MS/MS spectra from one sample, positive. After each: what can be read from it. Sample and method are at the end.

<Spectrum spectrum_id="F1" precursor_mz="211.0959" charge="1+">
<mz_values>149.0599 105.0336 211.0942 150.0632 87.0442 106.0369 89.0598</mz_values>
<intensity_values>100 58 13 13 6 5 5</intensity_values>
<annotation>"C9H9O2+ loss of C2H6O2" "C7H5O+" "precursor" "" "C4H7O2+" "" "C4H9O2+"</annotation>
</Spectrum>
[M+H]+ of C11H14O4; a weak lead is 2-(2-Hydroxyethoxy)ethyl benzoate, O=C(OCCOCCO)c1ccccc1 or something close to it. RT 1.2 min.
Candidates for C11H14O4 [M+H]+, with the chance of each: 2-(2-Hydroxyethoxy)ethyl benzoate, O=C(OCCOCCO)c1ccccc1: 0.44; not listed: 0.56

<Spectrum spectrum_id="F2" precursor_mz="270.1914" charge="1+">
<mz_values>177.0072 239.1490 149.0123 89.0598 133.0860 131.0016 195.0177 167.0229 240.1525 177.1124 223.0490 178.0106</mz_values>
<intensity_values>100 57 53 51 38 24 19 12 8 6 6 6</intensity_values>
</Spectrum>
Likely formula C11H24O6 ([M+NH4]+, ion C11H28NO6+). Much of the strong signal is not assigned to this ion. RT 1.1 min.

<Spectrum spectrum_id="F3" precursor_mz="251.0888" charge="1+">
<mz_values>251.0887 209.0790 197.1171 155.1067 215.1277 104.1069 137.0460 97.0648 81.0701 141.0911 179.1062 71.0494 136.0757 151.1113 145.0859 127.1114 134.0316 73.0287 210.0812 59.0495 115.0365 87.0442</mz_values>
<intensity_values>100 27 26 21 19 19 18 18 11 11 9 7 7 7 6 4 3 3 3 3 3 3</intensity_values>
<annotation>"precursor" "C9H14NaO4+ loss of C2H2O" "" "C9H15O2+ loss of C2HNaO3" "" "" "" "C6H9O+" "C6H9+" "C8H13O2+" "" "C4H7O+" "" "" "C7H13O3+" "C8H15O+" "" "C3H5O2+" "" "C3H7O+" "C3H8NaO3+" "C4H7O2+"</annotation>
</Spectrum>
Ion formula probably C11H16NaO5+. This ion alone may not settle the call. RT 0.9 min.

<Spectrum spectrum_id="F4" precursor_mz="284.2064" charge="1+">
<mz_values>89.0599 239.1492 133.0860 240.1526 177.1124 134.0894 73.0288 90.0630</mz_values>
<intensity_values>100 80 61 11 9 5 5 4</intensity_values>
<annotation>"C4H9O2+" "C10H23O6+ loss of C2H7N" "C6H13O3+" "" "" "" "C3H5O2+" ""</annotation>
</Spectrum>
Tentatively 3,6,9,12,15-Pentaoxaheptadecan-1-ol, CCOCCOCCOCCOCCOCCO (C12H26O6, [M+NH4]+). Likely class: Organooxygen compounds. RT 1.0 min.
Candidates for C12H26O6 [M+NH4]+, with the chance of each: 3,6,9,12,15-Pentaoxaheptadecan-1-ol, CCOCCOCCOCCOCCOCCO: 0.55; not listed: 0.45

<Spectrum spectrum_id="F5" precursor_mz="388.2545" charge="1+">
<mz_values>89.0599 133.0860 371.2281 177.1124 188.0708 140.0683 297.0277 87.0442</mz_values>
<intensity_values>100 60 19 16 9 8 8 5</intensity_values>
<annotation>"C4H9O2+ (*CCOCCO)" "C6H13O3+ (*CCOCCOCCO)" "C16H35O9+ loss of NH3" "C8H17O4+ (*CCOCCOCCOCCO)" "" "" "" "C4H7O2+"</annotation>
</Spectrum>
[M+NH4]+ of C16H34O9, probably Octaethylene glycol, OCCOCCOCCOCCOCCOCCOCCOCCO. Likely class: Organooxygen compounds. RT 1.0 min.
Candidates for C16H34O9 [M+NH4]+, with the chance of each: Octaethylene glycol, OCCOCCOCCOCCOCCOCCOCCOCCO: 0.88; not listed: 0.12

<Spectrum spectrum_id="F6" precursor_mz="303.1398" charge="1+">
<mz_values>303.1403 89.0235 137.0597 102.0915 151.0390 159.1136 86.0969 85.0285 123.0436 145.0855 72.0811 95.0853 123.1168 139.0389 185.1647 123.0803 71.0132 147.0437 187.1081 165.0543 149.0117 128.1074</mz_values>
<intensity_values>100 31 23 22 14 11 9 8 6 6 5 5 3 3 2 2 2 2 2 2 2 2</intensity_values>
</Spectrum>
Small ions: 123.1168 C9H15+, 95.0853 C7H11+, 89.0235 C3H5O3+, 86.0969 C5H12N+, 85.0285 C4H5O2+, 72.0811 C4H10N+, 71.0132 C3H3O2+. Often a marker: 86.0969 (leucine or isoleucine immonium); isomers are possible. RT 1.0 min.

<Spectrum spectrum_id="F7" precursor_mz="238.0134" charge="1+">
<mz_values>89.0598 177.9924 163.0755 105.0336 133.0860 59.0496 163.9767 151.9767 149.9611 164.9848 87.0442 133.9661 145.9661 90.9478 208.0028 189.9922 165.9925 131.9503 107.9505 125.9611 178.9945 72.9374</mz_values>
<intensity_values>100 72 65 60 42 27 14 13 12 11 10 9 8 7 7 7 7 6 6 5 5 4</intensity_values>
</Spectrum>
Likely iron adduct ion: FeC6H14O6+. RT 1.0 min.

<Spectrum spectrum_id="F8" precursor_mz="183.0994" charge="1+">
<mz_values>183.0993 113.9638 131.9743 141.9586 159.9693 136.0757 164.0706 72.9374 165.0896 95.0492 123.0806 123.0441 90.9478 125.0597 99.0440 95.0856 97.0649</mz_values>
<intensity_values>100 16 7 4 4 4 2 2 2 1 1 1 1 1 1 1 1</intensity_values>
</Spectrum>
Ion formula C6H11N6O+; adduct and structure open. A better scan would help confirm this. RT 1.0 min.

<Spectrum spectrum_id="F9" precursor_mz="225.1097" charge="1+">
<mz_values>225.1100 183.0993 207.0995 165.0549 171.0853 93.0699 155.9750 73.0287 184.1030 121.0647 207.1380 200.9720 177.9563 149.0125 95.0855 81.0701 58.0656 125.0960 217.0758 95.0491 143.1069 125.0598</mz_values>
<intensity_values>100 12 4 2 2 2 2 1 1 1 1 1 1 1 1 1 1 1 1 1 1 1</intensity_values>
<annotation>"precursor" "C8H16NaO3+ loss of C2H2O" "C10H16NaO3+ loss of H2O" "" "" "C7H9+" "" "C3H5O2+" "" "C8H9O+" "" "" "" "" "C7H11+" "C6H9+" "" "C8H13O+" "" "C6H7O+" "C8H15O2+ loss of C2H3NaO2" "C7H9O2+"</annotation>
</Spectrum>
Likely formula C10H18O4 ([M+Na]+, ion C10H18NaO4+). A better scan would help confirm this. RT 1.1 min.

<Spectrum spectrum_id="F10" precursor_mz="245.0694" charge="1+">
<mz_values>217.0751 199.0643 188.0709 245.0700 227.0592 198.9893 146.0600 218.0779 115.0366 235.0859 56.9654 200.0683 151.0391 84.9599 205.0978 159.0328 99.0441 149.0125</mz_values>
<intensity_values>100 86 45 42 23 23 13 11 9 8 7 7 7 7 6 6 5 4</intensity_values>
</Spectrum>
Reads as metal adduct ion. RT 1.0 min.

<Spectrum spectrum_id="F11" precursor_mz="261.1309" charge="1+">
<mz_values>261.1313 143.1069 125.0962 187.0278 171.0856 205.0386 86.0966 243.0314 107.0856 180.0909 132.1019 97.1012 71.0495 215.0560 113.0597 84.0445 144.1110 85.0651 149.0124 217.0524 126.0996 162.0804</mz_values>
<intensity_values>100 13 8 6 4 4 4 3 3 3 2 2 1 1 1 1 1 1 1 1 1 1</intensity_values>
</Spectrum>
Small ions: 107.0856 C8H11+, 97.1012 C7H13+, 86.0966 C5H12N+, 84.0445 C4H6NO+, 71.0495 C4H7O+. Often a marker: 86.0966 (leucine or isoleucine immonium); isomers are possible. RT 1.0 min.

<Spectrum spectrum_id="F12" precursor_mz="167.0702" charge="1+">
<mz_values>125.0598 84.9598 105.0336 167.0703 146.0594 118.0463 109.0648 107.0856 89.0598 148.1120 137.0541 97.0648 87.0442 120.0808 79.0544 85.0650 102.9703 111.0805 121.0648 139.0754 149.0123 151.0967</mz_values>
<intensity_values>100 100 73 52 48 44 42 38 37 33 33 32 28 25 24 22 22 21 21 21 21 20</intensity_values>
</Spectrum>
Mass differences fit CO to 139.0754, C2H2O to 125.0598, CH2O2 to 121.0648. Small ions: 107.0856 C8H11+, 89.0598 C4H9O2+, 87.0442 C4H7O2+, 79.0544 C6H7+. Often a marker: 89.0598 (polyethylene glycol unit); isomers are possible. RT 1.0 min.

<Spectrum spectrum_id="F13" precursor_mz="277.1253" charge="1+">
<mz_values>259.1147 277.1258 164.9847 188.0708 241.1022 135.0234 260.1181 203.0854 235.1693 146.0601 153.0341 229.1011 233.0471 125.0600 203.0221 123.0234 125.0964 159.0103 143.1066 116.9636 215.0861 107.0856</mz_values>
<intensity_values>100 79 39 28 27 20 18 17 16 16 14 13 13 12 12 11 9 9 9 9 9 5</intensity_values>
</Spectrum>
Ion formula probably C10H22NaO7+. A better scan would help confirm this. RT 1.0 min.

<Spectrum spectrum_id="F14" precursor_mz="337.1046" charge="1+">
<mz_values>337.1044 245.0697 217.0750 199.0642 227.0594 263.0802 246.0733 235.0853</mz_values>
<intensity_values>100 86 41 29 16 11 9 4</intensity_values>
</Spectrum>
Ion formula probably C18H18NaO5+. A better scan would help confirm this. Much of the strong signal is not assigned to this ion. RT 1.0 min.

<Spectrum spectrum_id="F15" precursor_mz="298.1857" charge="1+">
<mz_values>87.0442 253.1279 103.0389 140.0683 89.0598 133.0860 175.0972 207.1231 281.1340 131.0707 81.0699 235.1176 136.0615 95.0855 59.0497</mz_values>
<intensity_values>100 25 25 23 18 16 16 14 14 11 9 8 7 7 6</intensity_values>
<annotation>"C4H7O2+" "C10H21O7+ loss of C2H7N" "C4H7O3+" "" "C4H9O2+" "C6H13O3+" "" "C9H19O5+ loss of C3H9NO2" "" "C6H11O3+" "C6H9+" "C10H19O6+ loss of C2H9NO" "" "C7H11+" "C3H7O+"</annotation>
</Spectrum>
Ion formula C12H28NO7+; adduct and structure open. A better scan would help confirm this. RT 1.2 min.

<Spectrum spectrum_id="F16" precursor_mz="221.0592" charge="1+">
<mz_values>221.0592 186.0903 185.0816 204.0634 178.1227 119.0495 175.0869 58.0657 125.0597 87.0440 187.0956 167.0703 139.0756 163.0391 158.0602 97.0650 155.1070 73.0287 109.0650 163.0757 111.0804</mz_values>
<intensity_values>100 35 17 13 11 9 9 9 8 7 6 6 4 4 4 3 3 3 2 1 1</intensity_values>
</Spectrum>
Likely formula C10H9ClN4 ([M+H]+, ion C10H10ClN4+). RT 1.0 min.

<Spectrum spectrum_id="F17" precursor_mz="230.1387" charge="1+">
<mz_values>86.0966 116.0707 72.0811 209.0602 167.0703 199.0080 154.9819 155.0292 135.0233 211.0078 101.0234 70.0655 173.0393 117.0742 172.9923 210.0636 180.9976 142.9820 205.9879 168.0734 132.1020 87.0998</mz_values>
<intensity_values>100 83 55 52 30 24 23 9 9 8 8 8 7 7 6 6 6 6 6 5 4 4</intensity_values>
<annotation>"C5H12N+" "C5H10NO2+" "C4H10N+" "" "C9H11O3+ loss of C2H9NO" "" "" "" "" "" "C4H5O3+" "C4H8N+" "" "" "" "" "" "" "" "" "C6H14NO2+ loss of C5H6O2" ""</annotation>
</Spectrum>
Likely formula C11H19NO4 ([M+H]+, ion C11H20NO4+). RT 1.0 min.

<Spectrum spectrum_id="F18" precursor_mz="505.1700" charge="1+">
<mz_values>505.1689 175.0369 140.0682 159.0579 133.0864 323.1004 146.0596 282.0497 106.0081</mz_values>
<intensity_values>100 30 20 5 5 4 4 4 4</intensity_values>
<annotation>"precursor" "C8H8NaO3+" "" "" "C6H13O3+" "" "" "C14H11NaO5+•" ""</annotation>
</Spectrum>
Ion formula probably C23H30NaO11+. A better scan would help confirm this. RT 1.0 min.

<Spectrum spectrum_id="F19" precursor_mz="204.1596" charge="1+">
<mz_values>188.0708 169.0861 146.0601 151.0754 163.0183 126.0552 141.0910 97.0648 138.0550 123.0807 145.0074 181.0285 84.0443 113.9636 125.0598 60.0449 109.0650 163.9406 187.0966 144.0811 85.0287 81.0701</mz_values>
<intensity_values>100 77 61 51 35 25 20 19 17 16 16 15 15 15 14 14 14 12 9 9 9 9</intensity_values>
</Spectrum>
Ion formula probably C10H22NO3+. A better scan would help confirm this. Much of the strong signal is not assigned to this ion. RT 1.2 min.

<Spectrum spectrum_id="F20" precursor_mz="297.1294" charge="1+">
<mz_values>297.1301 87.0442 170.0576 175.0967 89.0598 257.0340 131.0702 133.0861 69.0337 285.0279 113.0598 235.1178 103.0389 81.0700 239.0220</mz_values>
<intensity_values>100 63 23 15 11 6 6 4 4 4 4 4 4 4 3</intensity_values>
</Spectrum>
Small ions: 103.0389 C4H7O3+, 89.0598 C4H9O2+, 87.0442 C4H7O2+, 81.0700 C6H9+. Often a marker: 89.0598 (polyethylene glycol unit); isomers are possible. RT 1.0 min.

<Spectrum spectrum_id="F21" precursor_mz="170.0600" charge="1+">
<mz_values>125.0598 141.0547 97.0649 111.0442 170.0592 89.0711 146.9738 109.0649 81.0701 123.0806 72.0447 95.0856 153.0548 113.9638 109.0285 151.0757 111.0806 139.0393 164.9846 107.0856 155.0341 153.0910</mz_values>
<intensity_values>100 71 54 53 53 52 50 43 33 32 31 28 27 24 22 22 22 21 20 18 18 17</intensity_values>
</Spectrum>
Ion formula C11H8NO+; adduct and structure open. This ion alone may not settle the call. Much of the strong signal is not assigned to this ion. RT 1.0 min.

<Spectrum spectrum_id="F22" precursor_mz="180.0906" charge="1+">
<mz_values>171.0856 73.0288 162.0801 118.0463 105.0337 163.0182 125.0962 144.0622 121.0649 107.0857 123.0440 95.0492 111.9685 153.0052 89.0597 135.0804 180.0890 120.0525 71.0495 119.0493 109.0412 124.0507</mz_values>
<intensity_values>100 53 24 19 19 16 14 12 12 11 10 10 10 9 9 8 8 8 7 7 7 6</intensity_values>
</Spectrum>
Mass differences fit H2O to 162.0801. Small ions: 107.0857 C8H11+, 71.0495 C4H7O+. RT 1.0 min.

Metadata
Source: Homo sapiens
MS platform: Q Exactive
Method: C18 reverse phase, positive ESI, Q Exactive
Extract: ethanol-water (9:1)
Material: feces
Time: day 5
Accession: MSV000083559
